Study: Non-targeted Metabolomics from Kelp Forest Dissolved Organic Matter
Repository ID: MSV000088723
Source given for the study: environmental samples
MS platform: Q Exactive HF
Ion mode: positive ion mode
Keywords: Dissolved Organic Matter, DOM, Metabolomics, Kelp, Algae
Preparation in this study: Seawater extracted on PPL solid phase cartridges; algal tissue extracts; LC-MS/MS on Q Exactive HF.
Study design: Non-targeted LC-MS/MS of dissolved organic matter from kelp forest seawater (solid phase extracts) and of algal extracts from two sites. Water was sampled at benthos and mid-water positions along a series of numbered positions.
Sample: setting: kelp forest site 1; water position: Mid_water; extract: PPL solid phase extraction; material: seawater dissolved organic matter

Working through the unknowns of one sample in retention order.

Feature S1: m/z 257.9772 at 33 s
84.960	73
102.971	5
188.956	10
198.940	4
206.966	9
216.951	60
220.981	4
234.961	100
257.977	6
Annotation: Likely inorganic or metal-containing ion. Estimated probability 0.80.

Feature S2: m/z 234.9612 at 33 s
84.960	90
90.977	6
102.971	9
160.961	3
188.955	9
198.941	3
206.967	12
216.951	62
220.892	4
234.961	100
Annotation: Likely inorganic or metal-containing ion. Estimated probability 0.80.

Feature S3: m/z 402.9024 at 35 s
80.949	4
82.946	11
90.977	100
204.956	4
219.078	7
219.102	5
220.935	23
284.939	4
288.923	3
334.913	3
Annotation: Likely inorganic or metal-containing ion. Estimated probability 0.80.

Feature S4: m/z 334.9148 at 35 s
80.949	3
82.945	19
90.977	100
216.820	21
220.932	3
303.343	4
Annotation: Likely inorganic or metal-containing ion. Estimated probability 0.80.

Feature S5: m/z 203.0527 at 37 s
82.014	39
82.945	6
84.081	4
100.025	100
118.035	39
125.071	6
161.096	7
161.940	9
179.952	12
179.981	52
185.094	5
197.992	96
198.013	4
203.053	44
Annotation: Ion formula probably C6H12NaO6+. The call may need more than this one scan. Much of the strong signal is not assigned to this ion.

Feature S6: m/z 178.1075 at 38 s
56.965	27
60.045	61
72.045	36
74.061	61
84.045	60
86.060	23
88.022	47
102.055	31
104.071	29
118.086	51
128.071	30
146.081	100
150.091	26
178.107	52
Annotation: Precursor loses CH4O to 146.081, C2H4O2 to 118.086. Likely formula C7H15NO4 ([M+H]+, ion C7H16NO4+). Class: Organooxygen compounds. Estimated probability 0.88.

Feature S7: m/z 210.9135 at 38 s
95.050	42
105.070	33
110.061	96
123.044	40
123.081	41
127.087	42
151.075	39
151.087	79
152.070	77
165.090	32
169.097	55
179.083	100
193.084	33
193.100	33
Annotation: Unknown.

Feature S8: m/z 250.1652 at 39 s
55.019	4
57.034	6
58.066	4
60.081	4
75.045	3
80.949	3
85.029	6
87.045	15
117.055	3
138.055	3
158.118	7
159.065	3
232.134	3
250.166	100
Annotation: Likely formula C11H24NO5 ([M]+, ion C11H24NO5+). Estimated probability 0.70.

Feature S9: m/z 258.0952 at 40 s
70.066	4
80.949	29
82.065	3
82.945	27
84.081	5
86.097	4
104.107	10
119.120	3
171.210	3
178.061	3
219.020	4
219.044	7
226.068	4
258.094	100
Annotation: Ion formula probably C9H17NNaO6+. Another ion of the same compound would help confirm this.

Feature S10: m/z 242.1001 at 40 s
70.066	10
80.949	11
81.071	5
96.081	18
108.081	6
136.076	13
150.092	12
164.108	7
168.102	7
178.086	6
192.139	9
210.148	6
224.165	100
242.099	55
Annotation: The ion is C9H17NNaO5+. Another ion of the same compound would help confirm this.

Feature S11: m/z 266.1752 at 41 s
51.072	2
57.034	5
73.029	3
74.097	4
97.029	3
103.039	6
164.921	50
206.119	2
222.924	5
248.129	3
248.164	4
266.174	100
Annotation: Ion formula probably C15H24NO3+. This scan alone may not settle the call.

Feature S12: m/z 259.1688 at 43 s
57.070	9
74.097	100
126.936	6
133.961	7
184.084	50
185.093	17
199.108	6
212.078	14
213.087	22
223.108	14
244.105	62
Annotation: Fragments with one fitting formula: 74.097 C4H12N+, 57.070 C4H9+.

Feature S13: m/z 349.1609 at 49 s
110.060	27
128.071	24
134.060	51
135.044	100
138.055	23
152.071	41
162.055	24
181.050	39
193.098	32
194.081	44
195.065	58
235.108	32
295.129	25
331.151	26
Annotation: Precursor loses H2O to 331.151, 3 H2O to 295.129. Main product ions: 235.108 C12H15N2O3+, 181.050 C9H9O4+, 152.071 C8H10NO2+, 135.044 C8H7O2+, 134.060 C8H8NO+, 110.060 C6H8NO+. Likely formula C14H24N2O8 ([M+H]+, ion C14H25N2O8+). Estimated probability 0.89.

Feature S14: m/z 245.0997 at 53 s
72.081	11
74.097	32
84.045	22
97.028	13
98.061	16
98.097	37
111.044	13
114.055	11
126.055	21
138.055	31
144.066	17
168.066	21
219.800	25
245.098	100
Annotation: Fragments with one fitting formula: 138.055 C7H8NO2+, 98.097 C6H12N+, 74.097 C4H12N+.

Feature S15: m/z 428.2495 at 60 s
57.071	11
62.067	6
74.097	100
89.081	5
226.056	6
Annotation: Fragments with one fitting formula: 74.097 C4H12N+. Tentative formulas, best first: C18H38NO10+ (score 0.48, explains 61%).

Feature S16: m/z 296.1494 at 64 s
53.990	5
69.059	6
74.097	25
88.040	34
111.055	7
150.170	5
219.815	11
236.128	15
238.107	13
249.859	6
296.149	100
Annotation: Precursor loses C2H4O2 to 236.128. Likely formula C15H21NO5 ([M+H]+, ion C15H22NO5+). This scan alone may not settle the call. Estimated probability 0.70.

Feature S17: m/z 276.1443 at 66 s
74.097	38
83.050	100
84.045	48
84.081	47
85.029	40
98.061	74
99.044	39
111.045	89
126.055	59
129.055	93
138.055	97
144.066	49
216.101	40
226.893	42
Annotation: Ion formula probably C12H22NO6+. Estimated probability 0.71.
Structure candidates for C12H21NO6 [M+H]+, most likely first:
  CC(=O)NC1C(OC2CCC2)OC(CO)C(O)C1O 37%
  C=CCOC1C(O)C(CO)OC(OC)C1NC(C)=O 13%
  other 50%

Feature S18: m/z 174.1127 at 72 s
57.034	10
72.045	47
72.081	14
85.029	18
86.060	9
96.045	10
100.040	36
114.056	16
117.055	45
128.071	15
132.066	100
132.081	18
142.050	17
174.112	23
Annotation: Precursor loses C3H6 to 132.066, C2H6O to 128.071. Likely formula C8H15NO3 ([M+H]+, ion C8H16NO3+). Estimated probability 0.85.

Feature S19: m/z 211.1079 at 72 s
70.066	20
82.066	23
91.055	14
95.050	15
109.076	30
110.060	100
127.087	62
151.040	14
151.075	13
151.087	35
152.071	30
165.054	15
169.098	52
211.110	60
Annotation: Precursor loses C2H2O to 169.098, C2H4O2 to 151.087, C5H7NO3 to 82.066. Fragments with one fitting formula: 169.098 C8H13N2O2+, 127.087 C6H11N2O+, 110.060 C6H8NO+. Tentative formulas, best first: C10H15N2O3+ (score 0.45, explains 80%).

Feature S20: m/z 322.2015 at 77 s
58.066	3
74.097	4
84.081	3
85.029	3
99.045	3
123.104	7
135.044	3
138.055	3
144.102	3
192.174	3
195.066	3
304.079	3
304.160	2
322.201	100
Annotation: Assigned ions: 195.066 C10H11O4+, 144.102 C7H14NO2+, 138.055 C7H8NO2+, 99.045 C5H7O2+, 85.029 C4H5O2+, 74.097 C4H12N+. Ion formula probably C18H28NO4+. Estimated probability 0.81.

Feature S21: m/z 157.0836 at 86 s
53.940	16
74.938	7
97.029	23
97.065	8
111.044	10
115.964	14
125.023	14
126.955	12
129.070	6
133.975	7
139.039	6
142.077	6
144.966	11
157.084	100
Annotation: Fragments with one fitting formula: 111.044 C6H7O2+, 97.029 C5H5O2+.

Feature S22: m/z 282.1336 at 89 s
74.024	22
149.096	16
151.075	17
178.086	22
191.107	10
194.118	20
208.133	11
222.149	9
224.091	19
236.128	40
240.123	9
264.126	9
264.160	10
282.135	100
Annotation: Precursor loses C2H2O to 240.123, CH2O2 to 236.128, C2H2O3 to 208.133. Likely formula C14H19NO5 ([M+H]+, ion C14H20NO5+). Estimated probability 0.92.
Structure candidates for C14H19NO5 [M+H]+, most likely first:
  CC(=O)C=CC=C(C)C1CNC(C(=O)O)C1CC(=O)O (in silico) 22%
  other 78%

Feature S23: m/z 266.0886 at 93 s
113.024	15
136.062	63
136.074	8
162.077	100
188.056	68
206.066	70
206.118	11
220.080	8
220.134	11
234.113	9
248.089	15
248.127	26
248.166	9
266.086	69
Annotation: Main product ions: 188.056 C8H6N5O+, 136.062 C5H6N5+, 113.024 C5H5O3+. Likely formula C10H11N5O4 ([M+H]+, ion C10H12N5O4+). Class: Carboxylic acids and derivatives. Estimated probability 0.87.

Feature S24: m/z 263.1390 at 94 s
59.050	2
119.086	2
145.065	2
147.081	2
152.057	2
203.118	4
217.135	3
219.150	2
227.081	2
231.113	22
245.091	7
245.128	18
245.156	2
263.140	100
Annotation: Precursor loses H2O to 245.128, CH4O to 231.113, CO2 to 219.150, C2H4O2 to 203.118. Likely formula C14H18N2O3 ([M+H]+, ion C14H19N2O3+). Estimated probability 0.82.

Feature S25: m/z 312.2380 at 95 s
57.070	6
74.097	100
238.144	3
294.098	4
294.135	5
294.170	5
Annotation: Fragments with one fitting formula: 74.097 C4H12N+, 57.070 C4H9+.

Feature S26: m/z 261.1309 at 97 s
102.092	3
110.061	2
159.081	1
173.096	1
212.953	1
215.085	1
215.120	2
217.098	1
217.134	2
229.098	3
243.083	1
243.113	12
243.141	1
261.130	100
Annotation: Fragments with one fitting formula: 110.061 C6H8NO+, 102.092 C5H12NO+.

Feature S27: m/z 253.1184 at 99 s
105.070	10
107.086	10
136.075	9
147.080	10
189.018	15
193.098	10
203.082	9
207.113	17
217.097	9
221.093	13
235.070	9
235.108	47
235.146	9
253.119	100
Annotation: Precursor loses H2O to 235.108, CH4O to 221.093, CH2O2 to 207.113, C2H4O2 to 193.098. Likely formula C12H16N2O4 ([M+H]+, ion C12H17N2O4+). Estimated probability 0.70.
Structure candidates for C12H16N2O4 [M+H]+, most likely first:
  CN1C(=O)NC(=O)C(C)(C2=CC(O)CCC2)C1=O 15%
  Epoxy-hexobarbital, CN1C(=O)NC(=O)C(C)(C23CCCCC2O3)C1=O 14%
  CCC1(C2=CC(O)CCC2)C(=O)NC(=O)NC1=O 5%
  4-[2-(2,6-dioxopiperidin-4-yl)ethyl]piperidine-2,6-dione, O=C1CC(CCC2CC(=O)NC(=O)C2)CC(=O)N1 5%
  3-ethyl-2,5-pyrazinedipropanoic acid, CCc1nc(CCC(=O)O)cnc1CCC(=O)O 4%
  other 57%

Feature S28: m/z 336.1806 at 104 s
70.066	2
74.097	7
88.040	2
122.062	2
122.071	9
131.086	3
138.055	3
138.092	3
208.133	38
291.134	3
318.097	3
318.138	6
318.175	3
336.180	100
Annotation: Ion formula probably C18H26NO5+. Estimated probability 0.65.

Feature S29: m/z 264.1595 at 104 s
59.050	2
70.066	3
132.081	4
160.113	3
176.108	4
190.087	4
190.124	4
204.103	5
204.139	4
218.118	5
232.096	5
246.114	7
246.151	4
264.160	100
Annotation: Precursor loses C2H6O to 218.118, C2H4O2 to 204.139. Likely formula C15H21NO3 ([M+H]+, ion C15H22NO3+). Estimated probability 0.90.
